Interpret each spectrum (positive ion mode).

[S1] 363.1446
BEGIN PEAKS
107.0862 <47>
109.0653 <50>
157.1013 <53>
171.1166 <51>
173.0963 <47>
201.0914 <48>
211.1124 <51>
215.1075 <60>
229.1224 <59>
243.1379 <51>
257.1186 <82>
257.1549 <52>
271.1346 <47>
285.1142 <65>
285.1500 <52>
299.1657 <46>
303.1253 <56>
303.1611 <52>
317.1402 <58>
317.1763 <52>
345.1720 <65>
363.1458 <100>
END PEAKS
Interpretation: Likely formula C19H22O7 ([M+H]+, ion C19H23O7+). It comes off at 399 s.
Ranked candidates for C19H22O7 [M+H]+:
Nagilactone C, CC(C)c1oc(=O)cc2c1C(O)C1OC(=O)C3(C)C(O)C4OC4C2(C)C13, p=14%
CC1C(=O)OC2CC34C5OC(=O)C3(OC3OC(=O)C(C)C34C(C)C5C)C21, p=4%
something else, p=82%
Annotated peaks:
107.0862 C8H11+
109.0653 C7H9O+
157.1013 C12H13+
171.1166 C13H15+ loss of C6H8O7
173.0963 C12H13O+ loss of C7H10O6
201.0914 C13H13O2+ loss of C6H10O5
211.1124 C15H15O+ loss of C4H8O6
215.1075 C14H15O2+ loss of C5H8O5
229.1224 C15H17O2+ loss of C4H6O5
243.1379 C16H19O2+ loss of C3H4O5
257.1186 C16H17O3+ loss of C3H6O4
257.1549 C17H21O2+ loss of C2H2O5
271.1346 C17H19O3+ loss of C2H4O4
285.1142 C17H17O4+ loss of C2H6O3
285.1500 C18H21O3+ loss of CH2O4
303.1253 C17H19O5+ loss of C2H4O2
317.1402 C18H21O5+ loss of CH2O2
363.1458 precursor

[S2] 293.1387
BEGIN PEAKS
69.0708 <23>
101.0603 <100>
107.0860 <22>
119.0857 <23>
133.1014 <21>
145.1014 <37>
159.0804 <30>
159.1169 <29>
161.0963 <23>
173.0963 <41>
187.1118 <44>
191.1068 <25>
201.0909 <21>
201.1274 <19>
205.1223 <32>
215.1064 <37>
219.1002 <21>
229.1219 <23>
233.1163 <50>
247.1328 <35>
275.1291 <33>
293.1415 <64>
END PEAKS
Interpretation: Neutral losses: H2O to 275.1291, CH2O2 to 247.1328, C5H8O4 to 161.0963. Small ions: 159.1169 C12H15+, 145.1014 C11H13+, 119.0857 C9H11+, 107.0860 C8H11+, 101.0603 C5H9O2+, 69.0708 C5H9+. It comes off at 415 s.

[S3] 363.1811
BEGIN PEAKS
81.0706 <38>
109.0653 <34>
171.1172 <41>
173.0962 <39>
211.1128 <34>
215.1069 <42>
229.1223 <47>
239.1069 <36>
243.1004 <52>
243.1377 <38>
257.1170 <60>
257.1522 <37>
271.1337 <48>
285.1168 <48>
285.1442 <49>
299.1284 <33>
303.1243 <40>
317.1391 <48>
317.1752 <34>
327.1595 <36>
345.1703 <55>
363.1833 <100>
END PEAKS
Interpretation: Likely formula C20H26O6 ([M+H]+, ion C20H27O6+). It comes off at 410 s.
Annotated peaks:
81.0706 C6H9+
109.0653 C7H9O+
171.1172 C13H15+ loss of C7H12O6
173.0962 C12H13O+ loss of C8H14O5
211.1128 C15H15O+ loss of C5H12O5
215.1069 C14H15O2+ loss of C6H12O4
229.1223 C15H17O2+ loss of C5H10O4
243.1377 C16H19O2+ loss of C4H8O4
257.1170 C16H17O3+ loss of C4H10O3
271.1337 C17H19O3+ loss of C3H8O3
299.1284 C18H19O4+ loss of C2H8O2
303.1243 C17H19O5+ loss of C3H8O
317.1391 C18H21O5+ loss of C2H6O
317.1752 C19H25O4+ loss of CH2O2
327.1595 C20H23O4+ loss of 2 H2O
345.1703 C20H25O5+ loss of H2O
363.1833 precursor

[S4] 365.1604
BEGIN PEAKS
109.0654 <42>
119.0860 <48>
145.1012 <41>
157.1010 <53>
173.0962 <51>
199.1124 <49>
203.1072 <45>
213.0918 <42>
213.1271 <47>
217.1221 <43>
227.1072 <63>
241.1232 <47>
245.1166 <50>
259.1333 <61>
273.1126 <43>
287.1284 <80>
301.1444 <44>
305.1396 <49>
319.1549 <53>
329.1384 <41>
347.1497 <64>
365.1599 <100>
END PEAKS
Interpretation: Likely formula C19H24O7 ([M+H]+, ion C19H25O7+). It comes off at 410 s.
Annotated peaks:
109.0654 C7H9O+
119.0860 C9H11+
145.1012 C11H13+
157.1010 C12H13+
173.0962 C12H13O+ loss of C7H12O6
199.1124 C14H15O+ loss of C5H10O6
203.1072 C13H15O2+ loss of C6H10O5
213.0918 C14H13O2+ loss of C5H12O5
213.1271 C15H17O+ loss of C4H8O6
217.1221 C14H17O2+ loss of C5H8O5
227.1072 C15H15O2+ loss of C4H10O5
241.1232 C16H17O2+ loss of C3H8O5
259.1333 C16H19O3+ loss of C3H6O4
273.1126 C16H17O4+ loss of C3H8O3
287.1284 C17H19O4+ loss of C2H6O3
301.1444 C18H21O4+ loss of CH2O2 + H2O
305.1396 C17H21O5+ loss of C2H4O2
319.1549 C18H23O5+ loss of CH2O2
329.1384 C19H21O5+ loss of 2 H2O
347.1497 C19H23O6+ loss of H2O
365.1599 precursor

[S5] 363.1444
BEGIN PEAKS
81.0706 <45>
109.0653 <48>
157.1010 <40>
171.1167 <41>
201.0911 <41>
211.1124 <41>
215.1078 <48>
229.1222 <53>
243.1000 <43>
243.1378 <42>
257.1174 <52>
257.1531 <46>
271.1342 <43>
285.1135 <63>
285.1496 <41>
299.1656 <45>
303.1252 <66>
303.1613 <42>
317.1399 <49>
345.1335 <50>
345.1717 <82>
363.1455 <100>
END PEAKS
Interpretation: Likely formula C19H22O7 ([M+H]+, ion C19H23O7+). It comes off at 411 s.
Ranked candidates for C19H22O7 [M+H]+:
Nagilactone C, CC(C)c1oc(=O)cc2c1C(O)C1OC(=O)C3(C)C(O)C4OC4C2(C)C13, p=14%
CC1C(=O)OC2CC34C5OC(=O)C3(OC3OC(=O)C(C)C34C(C)C5C)C21, p=4%
something else, p=82%
Annotated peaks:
81.0706 C6H9+
109.0653 C7H9O+
157.1010 C12H13+
171.1167 C13H15+ loss of C6H8O7
201.0911 C13H13O2+ loss of C6H10O5
211.1124 C15H15O+ loss of C4H8O6
215.1078 C14H15O2+ loss of C5H8O5
229.1222 C15H17O2+ loss of C4H6O5
243.1378 C16H19O2+ loss of C3H4O5
257.1174 C16H17O3+ loss of C3H6O4
257.1531 C17H21O2+ loss of C2H2O5
271.1342 C17H19O3+ loss of C2H4O4
285.1135 C17H17O4+ loss of C2H6O3
285.1496 C18H21O3+ loss of CH2O4
303.1252 C17H19O5+ loss of C2H4O2
317.1399 C18H21O5+ loss of CH2O2
345.1335 C19H21O6+ loss of H2O
363.1455 precursor

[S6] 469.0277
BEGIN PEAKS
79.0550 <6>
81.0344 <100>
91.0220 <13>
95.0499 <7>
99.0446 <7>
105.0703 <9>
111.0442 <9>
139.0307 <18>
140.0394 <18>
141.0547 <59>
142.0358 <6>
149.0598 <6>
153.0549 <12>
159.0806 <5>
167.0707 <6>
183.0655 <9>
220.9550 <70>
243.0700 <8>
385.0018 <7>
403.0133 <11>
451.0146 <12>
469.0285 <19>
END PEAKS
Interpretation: Small ions: 105.0703 C8H9+, 99.0446 C5H7O2+, 95.0499 C6H7O+, 81.0344 C5H5O+, 79.0550 C6H7+. Formula candidates: C15H13F3N2O10P+, score 0.18; C16H13ClF3N2O9+, score 0.18. It comes off at 398 s.

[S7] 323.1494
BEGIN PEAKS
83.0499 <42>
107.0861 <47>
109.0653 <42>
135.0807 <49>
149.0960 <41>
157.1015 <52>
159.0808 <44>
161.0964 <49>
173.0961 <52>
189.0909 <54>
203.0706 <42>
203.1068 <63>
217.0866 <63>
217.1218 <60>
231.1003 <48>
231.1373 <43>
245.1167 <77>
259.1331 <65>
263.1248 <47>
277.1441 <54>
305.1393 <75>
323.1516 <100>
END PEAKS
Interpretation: Likely formula C17H22O6 ([M+H]+, ion C17H23O6+). It comes off at 383 s.
Annotated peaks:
83.0499 C5H7O+
107.0861 C8H11+
109.0653 C7H9O+
135.0807 C9H11O+ loss of C8H12O5
149.0960 C10H13O+ loss of C7H10O5
157.1015 C12H13+ loss of C5H10O6
159.0808 C11H11O+ loss of C6H12O5
161.0964 C11H13O+ loss of C6H10O5
173.0961 C12H13O+ loss of C5H10O5
189.0909 C12H13O2+ loss of C5H10O4
203.0706 C12H11O3+ loss of C5H12O3
203.1068 C13H15O2+ loss of C4H8O4
217.0866 C13H13O3+ loss of C4H10O3
259.1331 C16H19O3+ loss of CH2O2 + H2O
277.1441 C16H21O4+ loss of CH2O2
305.1393 C17H21O5+ loss of H2O
323.1516 precursor

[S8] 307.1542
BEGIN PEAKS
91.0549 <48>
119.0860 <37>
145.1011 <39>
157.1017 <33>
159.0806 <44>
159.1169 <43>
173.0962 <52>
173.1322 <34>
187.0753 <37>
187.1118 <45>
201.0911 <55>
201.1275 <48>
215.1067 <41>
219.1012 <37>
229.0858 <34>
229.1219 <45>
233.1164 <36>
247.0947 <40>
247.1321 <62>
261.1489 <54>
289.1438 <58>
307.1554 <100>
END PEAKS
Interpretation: The ion is C17H23O5+. It comes off at 417 s.
Annotated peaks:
91.0549 C7H7+
119.0860 C9H11+ loss of C8H12O5
145.1011 C11H13+ loss of C6H10O5
157.1017 C12H13+ loss of C5H10O5
159.0806 C11H11O+ loss of C6H12O4
159.1169 C12H15+ loss of C5H8O5
173.0962 C12H13O+ loss of C5H10O4
173.1322 C13H17+ loss of C4H6O5
187.0753 C12H11O2+ loss of C5H12O3
187.1118 C13H15O+ loss of C4H8O4
201.0911 C13H13O2+ loss of C4H10O3
201.1275 C14H17O+ loss of C3H6O4
215.1067 C14H15O2+ loss of C3H8O3
219.1012 C13H15O3+ loss of C4H8O2
229.0858 C14H13O3+ loss of C3H10O2
229.1219 C15H17O2+ loss of C2H6O3
261.1489 C16H21O3+ loss of CH2O2
289.1438 C17H21O4+ loss of H2O
307.1554 precursor

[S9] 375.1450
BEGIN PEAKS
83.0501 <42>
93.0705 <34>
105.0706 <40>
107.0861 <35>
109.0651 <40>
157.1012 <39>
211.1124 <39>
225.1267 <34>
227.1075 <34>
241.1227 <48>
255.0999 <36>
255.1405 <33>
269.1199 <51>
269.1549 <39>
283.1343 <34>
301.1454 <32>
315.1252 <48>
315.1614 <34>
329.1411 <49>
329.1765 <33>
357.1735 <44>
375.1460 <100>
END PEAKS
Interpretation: Likely formula C20H22O7 ([M+H]+, ion C20H23O7+). It comes off at 385 s.
Annotated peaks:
83.0501 C5H7O+
93.0705 C7H9+
105.0706 C8H9+
107.0861 C8H11+
109.0651 C7H9O+
157.1012 C12H13+
211.1124 C15H15O+ loss of C5H8O6
227.1075 C15H15O2+ loss of C5H8O5
241.1227 C16H17O2+ loss of C4H6O5
269.1549 C18H21O2+ loss of C2H2O5
283.1343 C18H19O3+ loss of C2H4O4
301.1454 C18H21O4+ loss of C2H2O3
315.1252 C18H19O5+ loss of C2H4O2
329.1411 C19H21O5+ loss of CH2O2
375.1460 precursor

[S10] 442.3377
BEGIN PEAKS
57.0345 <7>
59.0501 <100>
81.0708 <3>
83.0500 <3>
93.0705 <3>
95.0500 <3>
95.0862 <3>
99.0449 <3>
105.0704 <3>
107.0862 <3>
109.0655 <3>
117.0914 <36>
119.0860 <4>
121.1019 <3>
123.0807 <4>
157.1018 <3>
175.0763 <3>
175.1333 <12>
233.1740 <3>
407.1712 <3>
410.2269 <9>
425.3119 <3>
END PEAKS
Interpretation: Tentatively PPG (7), CC(O)COC(C)COC(C)COC(C)COC(C)COC(C)COC(C)CO (C21H44O8, [M+NH4]+). Likely class: Organooxygen compounds. It comes off at 417 s.
Ranked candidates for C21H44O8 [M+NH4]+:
PPG (7), CC(O)COC(C)COC(C)COC(C)COC(C)COC(C)COC(C)CO, p=68%
CC(O)COCC(C)OCC(C)OCC(C)OCC(C)OCC(C)OCC(C)O, p=5%
something else, p=27%
Annotated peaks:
57.0345 C3H5O+
59.0501 C3H7O+
117.0914 C6H13O2+
175.1333 C9H19O3+

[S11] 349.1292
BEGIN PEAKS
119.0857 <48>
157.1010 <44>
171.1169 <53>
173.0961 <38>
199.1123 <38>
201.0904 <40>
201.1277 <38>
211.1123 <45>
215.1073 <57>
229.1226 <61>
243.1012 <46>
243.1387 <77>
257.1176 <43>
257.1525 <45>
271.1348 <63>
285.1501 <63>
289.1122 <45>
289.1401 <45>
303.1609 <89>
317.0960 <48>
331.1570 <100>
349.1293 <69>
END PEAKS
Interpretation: Best ion formula, uncertain: C18H21O7+. It comes off at 404 s.
Annotated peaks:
119.0857 C9H11+
157.1010 C12H13+ loss of C6H8O7
171.1169 C13H15+ loss of C5H6O7
173.0961 C12H13O+ loss of C6H8O6
199.1123 C14H15O+ loss of C4H6O6
201.1277 C14H17O+ loss of C4H4O6
211.1123 C15H15O+ loss of C3H6O6
215.1073 C14H15O2+ loss of C4H6O5
229.1226 C15H17O2+ loss of C3H4O5
243.1012 C15H15O3+ loss of C3H6O4
243.1387 C16H19O2+ loss of C2H2O5
257.1176 C16H17O3+ loss of C2H4O4
271.1348 C17H19O3+ loss of CH2O4
349.1293 precursor

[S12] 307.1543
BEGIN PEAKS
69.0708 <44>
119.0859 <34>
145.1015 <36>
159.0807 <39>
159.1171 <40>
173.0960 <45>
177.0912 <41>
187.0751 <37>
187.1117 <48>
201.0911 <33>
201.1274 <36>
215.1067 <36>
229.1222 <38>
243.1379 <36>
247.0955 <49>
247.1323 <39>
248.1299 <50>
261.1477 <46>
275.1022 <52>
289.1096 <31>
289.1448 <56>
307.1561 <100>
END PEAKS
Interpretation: Likely formula C17H22O5 ([M+H]+, ion C17H23O5+). It comes off at 406 s.
Ranked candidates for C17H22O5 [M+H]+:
Tenulin, CC1CC2OC(=O)C3(C)C2C(OC3(C)O)C2(C)C(=O)C=CC12, p=16%
CC1CCC2C(=C3CC3)C(=O)OC3OC4(C)CCC1C32OO4, p=3%
something else, p=81%
Annotated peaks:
69.0708 C5H9+
119.0859 C9H11+ loss of C8H12O5
145.1015 C11H13+ loss of C6H10O5
159.0807 C11H11O+ loss of C6H12O4
159.1171 C12H15+ loss of C5H8O5
173.0960 C12H13O+ loss of C5H10O4
177.0912 C11H13O2+ loss of C6H10O3
187.0751 C12H11O2+ loss of C5H12O3
187.1117 C13H15O+ loss of C4H8O4
201.0911 C13H13O2+ loss of C4H10O3
201.1274 C14H17O+ loss of C3H6O4
215.1067 C14H15O2+ loss of C3H8O3
229.1222 C15H17O2+ loss of C2H6O3
243.1379 C16H19O2+ loss of CH2O2 + H2O
289.1448 C17H21O4+ loss of H2O
307.1561 precursor

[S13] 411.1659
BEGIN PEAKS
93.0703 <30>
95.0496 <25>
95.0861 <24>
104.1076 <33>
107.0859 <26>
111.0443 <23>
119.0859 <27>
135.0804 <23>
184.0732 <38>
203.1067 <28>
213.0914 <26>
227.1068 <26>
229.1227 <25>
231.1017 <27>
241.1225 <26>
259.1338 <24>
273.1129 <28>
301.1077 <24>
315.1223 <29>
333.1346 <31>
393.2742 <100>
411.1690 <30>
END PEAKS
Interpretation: Neutral losses: C6H12O6 to 231.1017. Small ions: 119.0859 C9H11+, 107.0859 C8H11+, 104.1076 C5H14NO+, 95.0861 C7H11+, 95.0496 C6H7O+, 93.0703 C7H9+. It comes off at 417 s.

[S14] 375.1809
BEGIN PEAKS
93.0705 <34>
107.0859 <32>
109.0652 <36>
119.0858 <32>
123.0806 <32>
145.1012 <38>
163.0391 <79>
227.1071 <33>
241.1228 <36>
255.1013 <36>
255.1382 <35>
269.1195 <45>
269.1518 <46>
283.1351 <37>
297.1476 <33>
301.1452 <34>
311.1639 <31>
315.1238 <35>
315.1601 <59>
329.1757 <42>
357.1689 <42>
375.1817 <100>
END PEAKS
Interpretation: Likely formula C21H26O6 ([M+H]+, ion C21H27O6+). It comes off at 426 s.
Ranked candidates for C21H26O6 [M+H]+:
2-Desmethylquassin, COC1=C(C)C2CC(=O)OC3CC4C(C)C=C(O)C(=O)C4(C)C(C1=O)C32C, p=15%
something else, p=85%
Annotated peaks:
93.0705 C7H9+
107.0859 C8H11+
109.0652 C7H9O+
119.0858 C9H11+
145.1012 C11H13+
163.0391 C9H7O3+
227.1071 C15H15O2+ loss of C6H12O4
241.1228 C16H17O2+ loss of C5H10O4
255.1013 C16H15O3+ loss of C5H12O3
255.1382 C17H19O2+ loss of C4H8O4
269.1195 C17H17O3+ loss of C4H10O3
283.1351 C18H19O3+ loss of C3H8O3
301.1452 C18H21O4+ loss of C3H6O2
311.1639 C20H23O3+ loss of CH2O2 + H2O
315.1238 C18H19O5+ loss of C3H8O
315.1601 C19H23O4+ loss of C2H4O2
329.1757 C20H25O4+ loss of CH2O2
375.1817 precursor

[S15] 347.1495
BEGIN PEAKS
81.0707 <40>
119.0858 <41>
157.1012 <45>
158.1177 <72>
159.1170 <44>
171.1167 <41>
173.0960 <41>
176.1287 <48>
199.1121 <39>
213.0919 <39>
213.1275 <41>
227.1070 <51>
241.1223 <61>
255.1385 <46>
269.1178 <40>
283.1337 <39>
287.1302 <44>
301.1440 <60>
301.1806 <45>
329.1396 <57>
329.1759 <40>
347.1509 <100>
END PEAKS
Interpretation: Likely formula C19H22O6 ([M+H]+, ion C19H23O6+). It comes off at 397 s.
Annotated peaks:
81.0707 C6H9+
119.0858 C9H11+
157.1012 C12H13+ loss of C7H10O6
159.1170 C12H15+ loss of C7H8O6
171.1167 C13H15+ loss of C6H8O6
173.0960 C12H13O+ loss of C7H10O5
199.1121 C14H15O+ loss of C5H8O5
213.0919 C14H13O2+ loss of C5H10O4
213.1275 C15H17O+ loss of C4H6O5
227.1070 C15H15O2+ loss of C4H8O4
241.1223 C16H17O2+ loss of C3H6O4
255.1385 C17H19O2+ loss of C2H4O4
269.1178 C17H17O3+ loss of C2H6O3
283.1337 C18H19O3+ loss of CH2O2 + H2O
287.1302 C17H19O4+ loss of C2H4O2
301.1440 C18H21O4+ loss of CH2O2
329.1396 C19H21O5+ loss of H2O
347.1509 precursor

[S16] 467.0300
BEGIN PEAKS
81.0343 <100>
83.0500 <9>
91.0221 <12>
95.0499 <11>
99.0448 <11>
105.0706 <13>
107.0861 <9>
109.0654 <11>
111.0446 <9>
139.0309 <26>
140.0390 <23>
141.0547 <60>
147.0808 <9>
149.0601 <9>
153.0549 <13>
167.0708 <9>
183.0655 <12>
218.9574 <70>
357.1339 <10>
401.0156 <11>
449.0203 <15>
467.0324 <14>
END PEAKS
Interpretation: Neutral losses: H2O to 449.0203. Small ions: 111.0446 C6H7O2+, 109.0654 C7H9O+, 107.0861 C8H11+, 105.0706 C8H9+, 99.0448 C5H7O2+, 95.0499 C6H7O+, 83.0500 C5H7O+, 81.0343 C5H5O+. It comes off at 397 s.

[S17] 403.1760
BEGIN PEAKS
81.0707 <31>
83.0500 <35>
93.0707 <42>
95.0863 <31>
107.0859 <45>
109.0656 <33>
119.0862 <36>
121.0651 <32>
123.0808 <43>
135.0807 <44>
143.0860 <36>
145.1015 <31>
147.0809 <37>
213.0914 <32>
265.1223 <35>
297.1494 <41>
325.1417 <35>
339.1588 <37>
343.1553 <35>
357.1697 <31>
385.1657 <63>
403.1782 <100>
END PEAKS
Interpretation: Likely formula C22H26O7 ([M+H]+, ion C22H27O7+). It comes off at 401 s.
Ranked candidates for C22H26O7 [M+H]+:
CC(C)C12OC1C1OC13C1(C)CCC4=C(COC4=O)C1CC1OC13C2(O)C1CO1, p=16%
CC(=O)OC1C2(C(C)C)OC2C2OC23C2(C)CCC4=C(COC4=O)C2C2CC13O2, p=10%
something else, p=74%
Annotated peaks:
81.0707 C6H9+
83.0500 C5H7O+
93.0707 C7H9+
95.0863 C7H11+
107.0859 C8H11+
109.0656 C7H9O+
119.0862 C9H11+
121.0651 C8H9O+
135.0807 C9H11O+
143.0860 C11H11+
145.1015 C11H13+
147.0809 C10H11O+
213.0914 C14H13O2+ loss of C8H14O5
265.1223 C18H17O2+ loss of C4H10O5
297.1494 C19H21O3+ loss of C3H6O4
339.1588 C21H23O4+ loss of CH2O2 + H2O
343.1553 C20H23O5+ loss of C2H4O2
357.1697 C21H25O5+ loss of CH2O2
385.1657 C22H25O6+ loss of H2O
403.1782 precursor

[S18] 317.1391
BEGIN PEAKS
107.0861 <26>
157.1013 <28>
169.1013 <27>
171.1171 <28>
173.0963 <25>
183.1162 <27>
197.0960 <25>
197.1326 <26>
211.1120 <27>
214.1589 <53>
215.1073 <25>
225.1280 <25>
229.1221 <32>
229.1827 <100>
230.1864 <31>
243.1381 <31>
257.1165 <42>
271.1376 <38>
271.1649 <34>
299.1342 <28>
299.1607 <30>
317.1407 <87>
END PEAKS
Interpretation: The ion is C18H21O5+. May be an in-source fragment. It comes off at 403 s.
Annotated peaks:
107.0861 C8H11+
157.1013 C12H13+ loss of C6H8O5
169.1013 C13H13+ loss of C5H8O5
171.1171 C13H15+ loss of C5H6O5
173.0963 C12H13O+ loss of C6H8O4
197.0960 C14H13O+ loss of C4H8O4
197.1326 C15H17+ loss of C3H4O5
211.1120 C15H15O+ loss of C3H6O4
215.1073 C14H15O2+ loss of C4H6O3
225.1280 C16H17O+ loss of C2H4O4
229.1221 C15H17O2+ loss of C3H4O3
243.1381 C16H19O2+ loss of C2H2O3
317.1407 precursor

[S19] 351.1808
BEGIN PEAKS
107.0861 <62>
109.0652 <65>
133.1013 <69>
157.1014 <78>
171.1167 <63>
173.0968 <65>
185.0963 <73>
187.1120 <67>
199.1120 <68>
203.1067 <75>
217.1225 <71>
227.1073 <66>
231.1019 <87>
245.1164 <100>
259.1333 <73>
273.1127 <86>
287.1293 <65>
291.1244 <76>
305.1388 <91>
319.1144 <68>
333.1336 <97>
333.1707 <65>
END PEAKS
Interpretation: Likely formula C19H26O6 ([M+H]+, ion C19H27O6+). It comes off at 387 s.
Annotated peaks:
107.0861 C8H11+
109.0652 C7H9O+
157.1014 C12H13+ loss of C7H14O6
171.1167 C13H15+ loss of C6H12O6
173.0968 C12H13O+ loss of C7H14O5
185.0963 C13H13O+ loss of C6H14O5
187.1120 C13H15O+ loss of C6H12O5
199.1120 C14H15O+ loss of C5H12O5
203.1067 C13H15O2+ loss of C6H12O4
217.1225 C14H17O2+ loss of C5H10O4
231.1019 C14H15O3+ loss of C5H12O3
259.1333 C16H19O3+ loss of C3H8O3
273.1127 C16H17O4+ loss of C3H10O2
287.1293 C17H19O4+ loss of C2H8O2
291.1244 C16H19O5+ loss of C3H8O
305.1388 C17H21O5+ loss of C2H6O
333.1707 C19H25O5+ loss of H2O

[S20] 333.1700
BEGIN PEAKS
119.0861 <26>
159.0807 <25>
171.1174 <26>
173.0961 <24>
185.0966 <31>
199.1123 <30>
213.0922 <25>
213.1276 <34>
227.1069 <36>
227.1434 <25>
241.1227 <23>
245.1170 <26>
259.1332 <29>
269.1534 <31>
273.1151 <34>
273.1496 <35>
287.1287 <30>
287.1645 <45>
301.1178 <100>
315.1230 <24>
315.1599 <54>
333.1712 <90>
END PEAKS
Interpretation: The ion is C19H25O5+. It comes off at 417 s.
Annotated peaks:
119.0861 C9H11+
159.0807 C11H11O+ loss of C8H14O4
171.1174 C13H15+ loss of C6H10O5
173.0961 C12H13O+ loss of C7H12O4
185.0966 C13H13O+ loss of C6H12O4
199.1123 C14H15O+ loss of C5H10O4
213.0922 C14H13O2+ loss of C5H12O3
213.1276 C15H17O+ loss of C4H8O4
227.1069 C15H15O2+ loss of C4H10O3
227.1434 C16H19O+ loss of C3H6O4
241.1227 C16H17O2+ loss of C3H8O3
245.1170 C15H17O3+ loss of C4H8O2
259.1332 C16H19O3+ loss of C3H6O2
269.1534 C18H21O2+ loss of CH2O2 + H2O
273.1496 C17H21O3+ loss of C2H4O2
287.1287 C17H19O4+ loss of C2H6O
287.1645 C18H23O3+ loss of CH2O2
315.1599 C19H23O4+ loss of H2O
333.1712 precursor

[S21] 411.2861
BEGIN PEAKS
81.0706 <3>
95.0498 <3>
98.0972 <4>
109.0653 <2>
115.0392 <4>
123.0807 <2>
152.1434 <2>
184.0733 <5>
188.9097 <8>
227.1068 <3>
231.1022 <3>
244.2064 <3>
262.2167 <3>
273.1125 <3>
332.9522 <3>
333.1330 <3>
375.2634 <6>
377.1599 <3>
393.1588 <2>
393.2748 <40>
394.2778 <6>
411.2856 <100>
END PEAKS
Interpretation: Likely formula C22H38N2O5 ([M+H]+, ion C22H39N2O5+). It comes off at 404 s.
Annotated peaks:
81.0706 C6H9+
95.0498 C6H7O+
98.0972 C6H12N+
109.0653 C7H9O+
115.0392 C5H7O3+
152.1434 C10H18N+
184.0733 C9H12O4+•
244.2064 C17H26N+ loss of C5H13NO5
262.2167 C17H28NO+ loss of C5H11NO4
393.2748 C22H37N2O4+ loss of H2O
411.2856 precursor

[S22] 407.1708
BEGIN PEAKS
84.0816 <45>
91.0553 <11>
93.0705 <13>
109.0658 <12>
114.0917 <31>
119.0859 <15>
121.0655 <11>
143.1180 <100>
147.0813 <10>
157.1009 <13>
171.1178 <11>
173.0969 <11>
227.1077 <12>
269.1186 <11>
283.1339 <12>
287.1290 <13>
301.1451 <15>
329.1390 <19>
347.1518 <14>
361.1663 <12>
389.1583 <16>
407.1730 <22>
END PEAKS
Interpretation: Neutral losses: CH2O2 to 361.1663, C2H4O2 to 347.1518, C6H12O6 to 227.1077. Small ions: 171.1178 C13H15+, 157.1009 C12H13+, 121.0655 C8H9O+, 119.0859 C9H11+, 109.0658 C7H9O+, 93.0705 C7H9+, 91.0553 C7H7+, 84.0816 C5H10N+. Formula candidates: C22H23N4O4+, score 0.16. It comes off at 407 s.

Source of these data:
Source given for the study: environmental samples
Extract: PPL solid-phase extraction
Material: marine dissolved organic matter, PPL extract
Method: laboratory 12
Project: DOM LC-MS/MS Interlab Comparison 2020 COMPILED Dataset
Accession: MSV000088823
